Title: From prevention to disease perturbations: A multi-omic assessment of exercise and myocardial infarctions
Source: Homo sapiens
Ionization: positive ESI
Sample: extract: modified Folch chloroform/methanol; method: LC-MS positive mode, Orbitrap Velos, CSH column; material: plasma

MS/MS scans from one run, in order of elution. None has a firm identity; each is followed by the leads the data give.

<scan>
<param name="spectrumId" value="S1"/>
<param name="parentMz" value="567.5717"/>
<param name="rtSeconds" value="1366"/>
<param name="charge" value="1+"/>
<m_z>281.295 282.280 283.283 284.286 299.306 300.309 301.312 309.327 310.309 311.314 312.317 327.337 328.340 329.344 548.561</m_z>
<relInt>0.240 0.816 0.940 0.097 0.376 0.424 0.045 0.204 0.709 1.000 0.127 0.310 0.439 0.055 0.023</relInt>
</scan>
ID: Composition C36H73N2O2+; not identified further. The selected precursor is its M+2 isotope peak.

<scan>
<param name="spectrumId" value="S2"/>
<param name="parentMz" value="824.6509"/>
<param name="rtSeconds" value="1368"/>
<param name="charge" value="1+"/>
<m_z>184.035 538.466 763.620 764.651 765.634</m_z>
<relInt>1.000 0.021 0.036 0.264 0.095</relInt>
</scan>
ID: Best ion formula, uncertain: C48H91NO7P+. A better scan would help confirm this.

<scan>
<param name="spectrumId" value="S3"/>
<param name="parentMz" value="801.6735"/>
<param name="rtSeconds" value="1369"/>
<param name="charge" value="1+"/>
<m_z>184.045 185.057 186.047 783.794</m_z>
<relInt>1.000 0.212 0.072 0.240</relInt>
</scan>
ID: Best ion formula, uncertain: C46H92N2O6P+. The selected precursor is its M+2 isotope peak.

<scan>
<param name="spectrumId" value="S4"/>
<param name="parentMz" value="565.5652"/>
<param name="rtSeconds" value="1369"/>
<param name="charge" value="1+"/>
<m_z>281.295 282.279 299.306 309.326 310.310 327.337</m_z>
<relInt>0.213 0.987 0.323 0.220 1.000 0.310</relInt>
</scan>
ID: Likely N-[2-(hexadecanoylamino)ethyl]octadecanamide, CCCCCCCCCCCCCCCCCC(=O)NCCNC(=O)CCCCCCCCCCCCCCC or a close isomer (C36H72N2O2, [M+H]+). Likely class: Fatty Acyls. (p = 0.73).
Candidates for C36H72N2O2 [M+H]+, with the chance of each: N-[2-(hexadecanoylamino)ethyl]octadecanamide, CCCCCCCCCCCCCCCCCC(=O)NCCNC(=O)CCCCCCCCCCCCCCC, p=73% | none of these, p=27%
Annotated peaks: 281.295: C18H37N2+ | 282.279: C18H36NO+ | 299.306: C18H39N2O+ | 309.326: C20H41N2+ | 310.310: C20H40NO+ | 327.337: C20H43N2O+

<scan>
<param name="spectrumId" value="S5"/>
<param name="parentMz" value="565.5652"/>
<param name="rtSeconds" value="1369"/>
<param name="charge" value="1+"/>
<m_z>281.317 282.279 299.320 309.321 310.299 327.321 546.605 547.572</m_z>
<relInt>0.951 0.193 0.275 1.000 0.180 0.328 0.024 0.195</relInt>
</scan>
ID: Composition C36H73N2O2+; not identified further. A better scan would help confirm this. Some main peaks are unassigned, so the spectrum may be mixed.

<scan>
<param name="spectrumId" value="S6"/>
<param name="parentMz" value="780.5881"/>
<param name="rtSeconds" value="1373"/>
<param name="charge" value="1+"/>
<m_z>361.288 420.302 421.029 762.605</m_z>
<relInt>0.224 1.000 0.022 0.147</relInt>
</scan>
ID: Tentatively the lipid PE 40:3 (C45H84NO8P, [M+H-H2O]+). (p = 0.68).
Annotated peaks: 361.288: C27H37+

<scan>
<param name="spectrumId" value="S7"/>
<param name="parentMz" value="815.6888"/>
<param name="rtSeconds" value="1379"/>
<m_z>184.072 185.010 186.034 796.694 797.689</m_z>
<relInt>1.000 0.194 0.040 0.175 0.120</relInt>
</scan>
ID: Best ion formula, uncertain: C47H94N2O6P+. The selected precursor is its M+2 isotope peak.

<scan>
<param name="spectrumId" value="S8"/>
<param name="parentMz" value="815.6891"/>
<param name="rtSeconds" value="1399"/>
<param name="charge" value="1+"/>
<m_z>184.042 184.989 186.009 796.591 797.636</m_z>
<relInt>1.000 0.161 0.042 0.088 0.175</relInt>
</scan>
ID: Best ion formula, uncertain: C47H94N2O6P+. The selected precursor is its M+2 isotope peak.
